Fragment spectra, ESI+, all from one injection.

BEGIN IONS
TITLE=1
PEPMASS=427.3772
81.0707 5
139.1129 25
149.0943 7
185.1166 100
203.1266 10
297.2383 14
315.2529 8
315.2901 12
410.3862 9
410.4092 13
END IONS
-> Tentative formulas, best first: C26H51O4+ (score 0.64, explains 43%). If right, neutral C26H50O4, [M+H]+. Assuming C26H51O4+: assigned ions: 315.2901 C19H39O3+, 315.2529 C18H35O4+, 203.1266 C10H19O4+, 185.1166 C10H17O3+, 81.0707 C6H9+. Elutes at 5.5 min.

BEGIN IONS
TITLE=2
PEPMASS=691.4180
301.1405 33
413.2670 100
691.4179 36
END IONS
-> Tentative composition C40H60NaO8+. (p = 0.89). Elutes at 3.8 min.
Annotated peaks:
- 301.1405 = C16H22NaO4+
- 691.4179 = precursor

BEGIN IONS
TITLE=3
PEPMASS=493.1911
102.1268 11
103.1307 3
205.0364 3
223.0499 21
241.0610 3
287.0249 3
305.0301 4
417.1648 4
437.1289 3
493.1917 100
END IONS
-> Tentative composition C25H35O6P2+. This scan alone may not settle the call. Elutes at 4.6 min.

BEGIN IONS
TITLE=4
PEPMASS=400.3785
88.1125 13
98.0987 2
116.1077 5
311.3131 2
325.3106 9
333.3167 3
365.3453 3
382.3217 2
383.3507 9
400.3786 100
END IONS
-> Tentative composition C24H50NO3+. This scan alone may not settle the call. (p = 0.87). Elutes at 4.3 min.
Annotated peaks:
- 88.1125 = C5H14N+
- 116.1077 = C6H14NO+
- 325.3106 = C21H41O2+ loss of C3H9NO
- 383.3507 = C24H47O3+ loss of NH3
- 400.3786 = precursor

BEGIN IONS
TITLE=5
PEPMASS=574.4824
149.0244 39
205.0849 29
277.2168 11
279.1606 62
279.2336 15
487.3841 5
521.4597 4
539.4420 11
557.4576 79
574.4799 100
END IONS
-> Tentative composition C36H64NO4+. (p = 0.65). Elutes at 3.4 min.
Annotated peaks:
- 205.0849 = C12H13O3+
- 277.2168 = C18H29O2+
- 539.4420 = C36H59O3+ loss of H2O + NH3
- 557.4576 = C36H61O4+ loss of NH3
- 574.4799 = precursor

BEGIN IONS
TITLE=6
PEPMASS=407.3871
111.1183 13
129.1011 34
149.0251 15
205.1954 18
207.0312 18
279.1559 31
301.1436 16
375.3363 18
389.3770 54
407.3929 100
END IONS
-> Precursor loses H2O to 389.3770. Elutes at 3.9 min.

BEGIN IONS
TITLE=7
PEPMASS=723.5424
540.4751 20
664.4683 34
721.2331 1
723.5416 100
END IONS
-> A weak lead: SM 34:2;O2, C39H77N2O6P, [M+Na]+. (p = 0.55). Elutes at 5.3 min.
Annotated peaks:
- 664.4683 = C36H68NNaO6P+ loss of C3H9N
- 723.5416 = precursor

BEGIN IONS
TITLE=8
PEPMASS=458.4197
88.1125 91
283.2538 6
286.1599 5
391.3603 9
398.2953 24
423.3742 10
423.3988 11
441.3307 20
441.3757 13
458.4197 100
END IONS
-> By mass alone: 88.1125 C5H14N+. Tentative formulas, best first: C27H56NO4+ (score 0.08, explains 26%). Elutes at 4.2 min.

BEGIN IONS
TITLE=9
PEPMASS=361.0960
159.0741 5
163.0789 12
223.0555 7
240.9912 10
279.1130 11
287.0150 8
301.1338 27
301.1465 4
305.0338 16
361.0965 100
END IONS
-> Precursor loses C4H8 to 305.0338. Elutes at 4.6 min.

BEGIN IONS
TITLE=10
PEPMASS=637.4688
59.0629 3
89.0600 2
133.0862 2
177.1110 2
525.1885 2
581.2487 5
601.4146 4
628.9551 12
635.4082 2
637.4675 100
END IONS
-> By mass alone: 133.0862 C6H13O3+, 89.0600 C4H9O2+. Elutes at 3.5 min.

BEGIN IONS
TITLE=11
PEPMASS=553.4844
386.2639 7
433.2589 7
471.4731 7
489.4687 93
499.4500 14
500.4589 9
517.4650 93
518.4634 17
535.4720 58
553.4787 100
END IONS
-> Precursor loses H2O to 535.4720, 3 H2O to 499.4500, CH2O2 + H2O to 489.4687. Tentative formulas, best first: C34H65O5+ (score 0.83, explains 39%). If right, neutral C34H64O5, [M+H]+. Assuming C34H65O5+: peaks explained: 535.4720 C34H63O4+, 499.4500 C34H59O2+, 489.4687 C33H61O2+. Elutes at 4.2 min.

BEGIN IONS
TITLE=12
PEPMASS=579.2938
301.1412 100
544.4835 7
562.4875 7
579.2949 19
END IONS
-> Tentative composition C32H44NaO8+. This scan alone may not settle the call. (p = 0.83). Elutes at 5.0 min.

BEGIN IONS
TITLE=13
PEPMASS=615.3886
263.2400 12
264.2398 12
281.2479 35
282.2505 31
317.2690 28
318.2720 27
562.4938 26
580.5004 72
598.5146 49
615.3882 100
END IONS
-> Ion formula C34H56NaO8+; adduct and structure open. This ion alone may not settle the call. Elutes at 3.1 min.

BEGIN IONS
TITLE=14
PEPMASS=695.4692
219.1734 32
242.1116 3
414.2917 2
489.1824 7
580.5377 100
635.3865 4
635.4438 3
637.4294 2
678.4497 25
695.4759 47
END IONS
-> Tentative composition C40H63N4O6+. Elutes at 4.0 min.

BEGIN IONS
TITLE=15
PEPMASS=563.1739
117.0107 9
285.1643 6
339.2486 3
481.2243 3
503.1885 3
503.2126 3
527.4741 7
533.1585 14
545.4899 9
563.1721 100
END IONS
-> Tentative composition C25H32NaO13+. Elutes at 3.2 min.

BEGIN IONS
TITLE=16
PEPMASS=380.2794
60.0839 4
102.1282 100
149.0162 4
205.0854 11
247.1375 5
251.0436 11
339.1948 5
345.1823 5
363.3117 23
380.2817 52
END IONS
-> By mass alone: 102.1282 C6H16N+. Tentative formulas, best first: C22H38NO4+ (score 0.31, explains 32%). Elutes at 3.1 min.

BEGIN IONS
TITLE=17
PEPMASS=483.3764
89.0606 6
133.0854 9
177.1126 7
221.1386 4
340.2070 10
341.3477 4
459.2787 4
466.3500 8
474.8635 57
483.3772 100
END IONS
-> Precursor loses NH3 to 466.3500. By mass alone: 89.0606 C4H9O2+. Elutes at 3.8 min.

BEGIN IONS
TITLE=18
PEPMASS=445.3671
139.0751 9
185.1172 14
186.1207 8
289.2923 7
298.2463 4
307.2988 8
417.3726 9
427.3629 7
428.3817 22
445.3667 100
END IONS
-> Tentative composition C29H49O3+. The call may need more than this one scan. Elutes at 5.5 min.

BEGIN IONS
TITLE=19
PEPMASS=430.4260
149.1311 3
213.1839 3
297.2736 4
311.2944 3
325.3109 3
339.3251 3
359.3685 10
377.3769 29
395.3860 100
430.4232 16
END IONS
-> Ion C26H56NO3+, likely [M+NH4]+ of C26H52O3; structure open. (p = 0.97). Elutes at 3.7 min.
Ranked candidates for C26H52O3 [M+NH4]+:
- 16-hydroxyhexacosanoic acid, CCCCCCCCCCC(O)CCCCCCCCCCCCCCC(=O)O 5%
- 17-hydroxyhexacosanoic acid, CCCCCCCCCC(O)CCCCCCCCCCCCCCCC(=O)O 4%
- 15-hydroxyhexacosanoic acid, CCCCCCCCCCCC(O)CCCCCCCCCCCCCC(=O)O 4%
- 14-hydroxyhexacosanoic acid, CCCCCCCCCCCCC(O)CCCCCCCCCCCCC(=O)O 4%
- 20-hydroxyhexacosanoic acid, CCCCCCC(O)CCCCCCCCCCCCCCCCCCC(=O)O 4%
- something else 79%
Annotated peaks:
- 359.3685 = C26H47+ loss of H9NO3
- 377.3769 = C26H49O+ loss of 2 H2O + NH3
- 395.3860 = C26H51O2+ loss of H2O + NH3
- 430.4232 = precursor

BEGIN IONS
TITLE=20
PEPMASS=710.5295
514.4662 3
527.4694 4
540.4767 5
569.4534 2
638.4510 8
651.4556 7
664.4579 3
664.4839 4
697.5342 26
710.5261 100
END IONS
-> Precursor loses C2H6O to 664.4839, C3H9N to 651.4556. Elutes at 5.2 min.

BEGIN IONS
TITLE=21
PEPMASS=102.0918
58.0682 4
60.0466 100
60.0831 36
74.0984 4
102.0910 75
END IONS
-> Tentative composition C5H12NO+. Elutes at 5.2 min.

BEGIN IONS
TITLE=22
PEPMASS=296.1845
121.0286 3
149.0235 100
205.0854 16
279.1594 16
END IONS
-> Likely Dibutyl phthalate, CCCCOC(=O)c1ccccc1C(=O)OCCCC or a close isomer (C16H22O4, [M+NH4]+). (p = 0.90). Elutes at 3.1 min.
Ranked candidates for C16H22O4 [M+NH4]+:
- Dibutyl phthalate, CCCCOC(=O)c1ccccc1C(=O)OCCCC 45%
- Diisobutyl phthalate, CC(C)COC(=O)c1ccccc1C(=O)OCC(C)C 3%
- something else 52%
Annotated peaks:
- 149.0235 = C8H5O3+
- 279.1594 = C16H23O4+ loss of NH3

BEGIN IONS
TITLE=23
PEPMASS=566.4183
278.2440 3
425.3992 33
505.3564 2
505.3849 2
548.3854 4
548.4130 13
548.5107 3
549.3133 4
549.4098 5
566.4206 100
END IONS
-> Tentative composition C29H61NO7P+. This scan alone may not settle the call. (p = 0.80). Elutes at 5.2 min.
Annotated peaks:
- 425.3992 = C27H53O3+
- 566.4206 = precursor

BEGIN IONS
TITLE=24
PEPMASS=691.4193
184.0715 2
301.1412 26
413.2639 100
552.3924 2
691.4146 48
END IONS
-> Ion C40H60NaO8+, likely [M+Na]+ of C40H60O8; structure open. (p = 0.75). Elutes at 5.1 min.
Annotated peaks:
- 413.2639 = C24H38NaO4+
- 691.4146 = precursor

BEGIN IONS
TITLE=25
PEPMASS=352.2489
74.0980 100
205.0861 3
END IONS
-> Ion formula C20H34NO4+; adduct and structure open. This scan alone may not settle the call. Elutes at 5.0 min.

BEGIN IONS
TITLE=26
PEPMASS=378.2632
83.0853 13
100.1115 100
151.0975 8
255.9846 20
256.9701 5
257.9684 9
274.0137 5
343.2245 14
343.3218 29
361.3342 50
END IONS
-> Precursor loses H2O + NH3 to 343.2245. By mass alone: 100.1115 C6H14N+, 83.0853 C6H11+. Elutes at 3.1 min.

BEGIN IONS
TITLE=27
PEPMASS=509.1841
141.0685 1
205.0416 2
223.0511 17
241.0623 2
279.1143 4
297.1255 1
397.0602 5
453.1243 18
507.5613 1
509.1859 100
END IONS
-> Likely metal adduct ion. (p = 0.66). Elutes at 4.7 min.

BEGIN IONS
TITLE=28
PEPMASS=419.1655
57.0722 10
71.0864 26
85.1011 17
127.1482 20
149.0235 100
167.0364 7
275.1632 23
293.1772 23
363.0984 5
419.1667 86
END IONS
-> By mass alone: 127.1482 C9H19+, 85.1011 C6H13+, 71.0864 C5H11+. Elutes at 4.6 min.

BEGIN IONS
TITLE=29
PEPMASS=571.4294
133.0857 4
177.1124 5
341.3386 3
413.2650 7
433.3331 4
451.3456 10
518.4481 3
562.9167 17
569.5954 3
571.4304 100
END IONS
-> No confident match or formula. Elutes at 3.7 min.

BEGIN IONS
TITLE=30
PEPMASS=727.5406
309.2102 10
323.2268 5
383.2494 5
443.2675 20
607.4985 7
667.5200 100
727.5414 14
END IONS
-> Precursor loses C2H4O2 to 667.5200. Tentative formulas, best first: C38H81O8P2+ (score 0.16, explains 100%). Elutes at 3.2 min.

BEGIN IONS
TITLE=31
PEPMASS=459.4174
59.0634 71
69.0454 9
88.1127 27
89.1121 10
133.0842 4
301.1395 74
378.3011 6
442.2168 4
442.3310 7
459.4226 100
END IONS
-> By mass alone: 88.1127 C5H14N+, 69.0454 C3H5N2+. Elutes at 3.6 min.

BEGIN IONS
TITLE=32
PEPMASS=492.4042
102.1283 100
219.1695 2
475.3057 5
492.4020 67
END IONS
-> Tentative composition C30H54NO4+. (p = 0.81). Elutes at 3.9 min.

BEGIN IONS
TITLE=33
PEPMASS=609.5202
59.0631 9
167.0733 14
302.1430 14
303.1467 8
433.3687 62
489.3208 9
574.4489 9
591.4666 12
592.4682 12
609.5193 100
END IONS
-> Tentative composition C36H69N2O5+. This ion alone may not settle the call. Elutes at 3.1 min.

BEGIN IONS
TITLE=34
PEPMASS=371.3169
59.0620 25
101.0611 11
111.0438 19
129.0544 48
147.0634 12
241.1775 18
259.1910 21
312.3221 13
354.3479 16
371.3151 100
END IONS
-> Ion formula C22H43O4+; adduct and structure open. This scan alone may not settle the call. Elutes at 4.0 min.

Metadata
Organism or sample type: Homo sapiens
Neuropathy: present
Method: reversed-phase LC-MS positive mode QTOF
Material: plasma
Clinical group: diabetic
Project: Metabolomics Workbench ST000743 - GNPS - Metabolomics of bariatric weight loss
